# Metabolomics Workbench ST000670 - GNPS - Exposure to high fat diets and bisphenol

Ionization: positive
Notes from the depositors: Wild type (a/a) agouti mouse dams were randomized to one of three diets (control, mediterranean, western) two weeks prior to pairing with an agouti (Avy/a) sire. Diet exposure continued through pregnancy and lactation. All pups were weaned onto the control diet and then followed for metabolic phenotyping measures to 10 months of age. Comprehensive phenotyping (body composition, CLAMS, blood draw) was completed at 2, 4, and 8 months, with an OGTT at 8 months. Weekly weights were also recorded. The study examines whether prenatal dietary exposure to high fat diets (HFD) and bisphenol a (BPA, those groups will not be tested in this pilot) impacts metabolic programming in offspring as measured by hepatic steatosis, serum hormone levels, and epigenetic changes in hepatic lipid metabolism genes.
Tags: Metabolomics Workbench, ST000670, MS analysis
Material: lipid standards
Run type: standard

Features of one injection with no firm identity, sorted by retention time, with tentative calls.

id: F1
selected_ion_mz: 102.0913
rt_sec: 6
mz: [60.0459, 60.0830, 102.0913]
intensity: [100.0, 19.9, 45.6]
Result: Tentative composition C5H12NO+.

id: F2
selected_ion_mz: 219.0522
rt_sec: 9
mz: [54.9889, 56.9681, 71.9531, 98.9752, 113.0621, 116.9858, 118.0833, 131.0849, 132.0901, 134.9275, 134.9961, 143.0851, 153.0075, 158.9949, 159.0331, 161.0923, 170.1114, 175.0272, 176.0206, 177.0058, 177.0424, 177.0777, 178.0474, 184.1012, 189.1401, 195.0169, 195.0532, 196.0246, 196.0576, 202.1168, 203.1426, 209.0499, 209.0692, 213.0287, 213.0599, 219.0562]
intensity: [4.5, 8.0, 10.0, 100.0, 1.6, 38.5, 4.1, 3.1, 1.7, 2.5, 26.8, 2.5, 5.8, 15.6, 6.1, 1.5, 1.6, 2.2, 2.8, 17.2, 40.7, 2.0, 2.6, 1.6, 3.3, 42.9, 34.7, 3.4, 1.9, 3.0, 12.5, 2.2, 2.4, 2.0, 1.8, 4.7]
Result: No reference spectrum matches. Formula: undetermined. Mass differences fit C2H2O to 177.0424, C3H6 to 177.0058.

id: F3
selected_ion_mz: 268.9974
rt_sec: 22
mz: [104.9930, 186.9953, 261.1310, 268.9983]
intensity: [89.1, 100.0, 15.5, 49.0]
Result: Reads as salt cluster ion (C6H9O6Na4+). (p = 0.97)

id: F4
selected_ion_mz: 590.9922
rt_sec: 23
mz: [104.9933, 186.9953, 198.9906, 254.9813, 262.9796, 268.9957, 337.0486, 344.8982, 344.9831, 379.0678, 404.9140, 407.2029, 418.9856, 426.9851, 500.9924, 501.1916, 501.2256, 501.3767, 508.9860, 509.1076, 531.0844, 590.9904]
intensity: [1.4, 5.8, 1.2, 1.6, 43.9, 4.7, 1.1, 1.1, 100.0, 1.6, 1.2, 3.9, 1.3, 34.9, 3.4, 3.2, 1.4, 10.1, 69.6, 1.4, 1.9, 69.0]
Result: Likely inorganic or metal-containing ion. (p = 0.80)

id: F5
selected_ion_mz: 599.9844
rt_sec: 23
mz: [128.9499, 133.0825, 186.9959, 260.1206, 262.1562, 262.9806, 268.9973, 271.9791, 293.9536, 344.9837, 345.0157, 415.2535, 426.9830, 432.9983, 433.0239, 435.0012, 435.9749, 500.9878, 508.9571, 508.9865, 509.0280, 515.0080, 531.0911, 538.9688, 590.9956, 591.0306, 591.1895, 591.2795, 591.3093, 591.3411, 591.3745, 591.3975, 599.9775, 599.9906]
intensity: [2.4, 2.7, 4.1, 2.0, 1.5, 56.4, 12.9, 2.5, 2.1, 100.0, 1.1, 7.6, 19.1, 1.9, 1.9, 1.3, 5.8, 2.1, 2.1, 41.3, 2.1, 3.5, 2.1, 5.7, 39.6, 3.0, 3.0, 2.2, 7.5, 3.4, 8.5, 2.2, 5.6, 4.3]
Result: Likely inorganic or metal-containing ion. (p = 0.80)

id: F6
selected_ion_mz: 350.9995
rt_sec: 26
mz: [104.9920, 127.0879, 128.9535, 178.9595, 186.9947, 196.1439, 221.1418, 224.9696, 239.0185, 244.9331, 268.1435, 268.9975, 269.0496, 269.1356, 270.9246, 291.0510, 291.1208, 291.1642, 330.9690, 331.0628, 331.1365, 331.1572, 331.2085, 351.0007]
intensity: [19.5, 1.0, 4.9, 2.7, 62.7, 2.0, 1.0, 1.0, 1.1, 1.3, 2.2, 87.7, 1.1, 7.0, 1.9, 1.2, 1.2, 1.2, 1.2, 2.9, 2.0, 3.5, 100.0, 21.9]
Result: Reads as salt cluster ion (C8H12O8Na5+). A better scan would help confirm this. (p = 0.82)

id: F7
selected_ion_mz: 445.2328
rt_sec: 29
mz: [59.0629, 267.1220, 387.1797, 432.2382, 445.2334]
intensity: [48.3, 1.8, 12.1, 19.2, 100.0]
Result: Composition C24H33N2O6+; not identified further. Another ion of the same compound would help confirm this.

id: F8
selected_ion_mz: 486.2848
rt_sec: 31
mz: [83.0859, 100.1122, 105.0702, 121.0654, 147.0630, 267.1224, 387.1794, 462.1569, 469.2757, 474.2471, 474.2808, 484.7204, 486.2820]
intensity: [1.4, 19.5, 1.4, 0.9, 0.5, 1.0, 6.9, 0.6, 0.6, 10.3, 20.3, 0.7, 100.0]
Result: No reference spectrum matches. Formula: undetermined. Small ions: 105.0702 C8H9+, 100.1122 C6H14N+, 83.0859 C6H11+.

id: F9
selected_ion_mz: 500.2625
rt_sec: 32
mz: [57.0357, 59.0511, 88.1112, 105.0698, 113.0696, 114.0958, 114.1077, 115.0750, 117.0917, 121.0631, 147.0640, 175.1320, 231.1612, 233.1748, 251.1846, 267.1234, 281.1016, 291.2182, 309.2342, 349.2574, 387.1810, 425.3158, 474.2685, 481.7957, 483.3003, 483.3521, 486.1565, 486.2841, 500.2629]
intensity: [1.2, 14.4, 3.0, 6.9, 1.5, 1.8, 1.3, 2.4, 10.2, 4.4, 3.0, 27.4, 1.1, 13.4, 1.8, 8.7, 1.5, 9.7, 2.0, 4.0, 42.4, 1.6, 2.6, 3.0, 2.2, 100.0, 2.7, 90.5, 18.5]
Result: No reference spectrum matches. Formula: undetermined. Small ions: 117.0917 C6H13O2+, 105.0698 C8H9+.

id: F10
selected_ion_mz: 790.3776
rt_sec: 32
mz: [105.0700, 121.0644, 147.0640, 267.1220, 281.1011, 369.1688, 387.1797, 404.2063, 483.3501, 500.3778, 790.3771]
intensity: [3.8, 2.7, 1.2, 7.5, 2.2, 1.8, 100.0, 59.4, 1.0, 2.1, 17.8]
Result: Tentative composition C44H56NO12+. Another ion of the same compound would help confirm this. (p = 0.54).
Annotated peaks: m/z 790.3771 C44H56NO12+ precursor | m/z 404.2063 C22H30NO6+ | m/z 387.1797 C22H27O6+ | m/z 267.1220 C14H19O5+

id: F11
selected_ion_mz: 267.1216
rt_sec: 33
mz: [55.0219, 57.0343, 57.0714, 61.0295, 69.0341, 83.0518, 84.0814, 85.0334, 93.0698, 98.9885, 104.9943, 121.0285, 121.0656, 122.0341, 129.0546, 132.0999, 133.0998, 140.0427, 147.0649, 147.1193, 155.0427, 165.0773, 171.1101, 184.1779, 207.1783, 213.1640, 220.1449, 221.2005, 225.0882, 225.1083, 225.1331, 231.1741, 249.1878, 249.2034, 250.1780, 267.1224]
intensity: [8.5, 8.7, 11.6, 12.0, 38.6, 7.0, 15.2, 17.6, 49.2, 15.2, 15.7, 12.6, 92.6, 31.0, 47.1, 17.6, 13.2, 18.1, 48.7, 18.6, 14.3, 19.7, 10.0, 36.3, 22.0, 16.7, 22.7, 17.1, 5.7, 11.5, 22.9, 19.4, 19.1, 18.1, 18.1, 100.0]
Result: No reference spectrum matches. Formula: undetermined. Small ions: 122.0341 C5H4N3O+, 121.0656 C8H9O+, 93.0698 C7H9+, 84.0814 C5H10N+, 69.0341 C4H5O+, 57.0343 C3H5O+. Commonly read as 84.0814 (lysine or pipecolate immonium), though other structures fit.

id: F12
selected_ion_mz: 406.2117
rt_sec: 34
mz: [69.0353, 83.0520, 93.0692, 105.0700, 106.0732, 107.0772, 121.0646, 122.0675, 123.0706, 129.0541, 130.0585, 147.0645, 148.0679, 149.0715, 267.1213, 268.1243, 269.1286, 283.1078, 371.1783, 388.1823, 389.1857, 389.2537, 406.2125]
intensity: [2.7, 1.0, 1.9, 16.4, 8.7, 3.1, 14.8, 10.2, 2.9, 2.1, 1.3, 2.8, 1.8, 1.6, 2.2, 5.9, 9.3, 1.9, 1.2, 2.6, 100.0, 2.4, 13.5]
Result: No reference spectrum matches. Ranked ion formulas (unconfirmed): C24H28N3O3+ (score 0.74, explains 75%); C22H29N3NaO3+ (score 0.09, explains 80%). The first would be C24H27N3O3 as [M+H]+. Under C24H28N3O3+: assigned ions: 389.1857 C24H25N2O3+, 269.1286 C16H17N2O2+, 121.0646 C8H9O+, 105.0700 C8H9+. Mass differences fit NH3 to 389.1857.

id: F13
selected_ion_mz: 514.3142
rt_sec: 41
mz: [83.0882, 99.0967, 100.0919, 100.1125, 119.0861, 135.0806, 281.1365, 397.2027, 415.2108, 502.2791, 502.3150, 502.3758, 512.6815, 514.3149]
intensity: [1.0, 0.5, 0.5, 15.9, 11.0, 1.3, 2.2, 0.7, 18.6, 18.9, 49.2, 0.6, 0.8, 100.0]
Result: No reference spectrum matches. Formula: undetermined. Small ions: 119.0861 C9H11+, 100.1125 C6H14N+.

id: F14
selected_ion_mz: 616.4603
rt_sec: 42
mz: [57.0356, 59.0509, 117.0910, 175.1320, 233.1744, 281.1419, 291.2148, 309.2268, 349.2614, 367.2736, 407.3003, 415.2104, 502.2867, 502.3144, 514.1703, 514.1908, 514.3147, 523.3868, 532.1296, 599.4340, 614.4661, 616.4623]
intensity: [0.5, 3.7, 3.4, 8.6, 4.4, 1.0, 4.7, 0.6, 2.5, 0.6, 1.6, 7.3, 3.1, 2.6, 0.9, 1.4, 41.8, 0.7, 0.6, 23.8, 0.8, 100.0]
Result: Tentative composition C30H66NO11+. A better scan would help confirm this.

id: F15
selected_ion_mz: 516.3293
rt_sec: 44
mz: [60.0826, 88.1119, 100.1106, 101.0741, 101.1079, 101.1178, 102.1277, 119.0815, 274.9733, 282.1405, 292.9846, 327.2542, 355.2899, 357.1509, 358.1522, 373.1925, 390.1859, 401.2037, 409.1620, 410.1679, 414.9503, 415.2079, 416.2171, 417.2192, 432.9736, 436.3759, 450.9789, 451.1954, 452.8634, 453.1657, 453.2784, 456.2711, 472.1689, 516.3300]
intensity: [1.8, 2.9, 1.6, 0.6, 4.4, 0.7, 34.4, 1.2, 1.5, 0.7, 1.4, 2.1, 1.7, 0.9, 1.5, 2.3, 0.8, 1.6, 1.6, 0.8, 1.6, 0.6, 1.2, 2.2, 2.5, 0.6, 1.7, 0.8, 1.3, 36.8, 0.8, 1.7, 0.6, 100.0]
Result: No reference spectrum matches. Formula: undetermined. Small ions: 102.1277 C6H16N+, 101.1079 C5H13N2+, 88.1119 C5H14N+.

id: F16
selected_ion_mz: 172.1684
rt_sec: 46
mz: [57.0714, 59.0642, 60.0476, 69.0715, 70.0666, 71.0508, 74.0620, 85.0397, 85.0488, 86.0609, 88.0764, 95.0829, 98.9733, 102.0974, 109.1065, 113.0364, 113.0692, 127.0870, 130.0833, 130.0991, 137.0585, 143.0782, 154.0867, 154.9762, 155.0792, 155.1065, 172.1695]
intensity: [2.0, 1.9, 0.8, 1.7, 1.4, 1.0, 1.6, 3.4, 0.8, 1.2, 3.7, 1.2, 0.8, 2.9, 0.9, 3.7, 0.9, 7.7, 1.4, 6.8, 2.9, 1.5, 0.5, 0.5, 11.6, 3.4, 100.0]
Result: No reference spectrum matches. Formula: undetermined. Small ions: 88.0764 C4H10NO+.
